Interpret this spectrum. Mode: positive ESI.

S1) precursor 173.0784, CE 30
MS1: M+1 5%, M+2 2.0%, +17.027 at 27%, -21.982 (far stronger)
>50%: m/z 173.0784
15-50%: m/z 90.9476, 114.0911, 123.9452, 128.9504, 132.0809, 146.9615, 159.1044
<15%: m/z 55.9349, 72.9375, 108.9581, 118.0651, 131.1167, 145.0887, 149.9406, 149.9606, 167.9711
Ion formula probably C6H14NaO4+. This ion alone may not settle the call. Much of the strong signal is not assigned to this ion. RT 109 s.

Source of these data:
Acquired on: Thermo Scientific Q Exactive Plus
MassIVE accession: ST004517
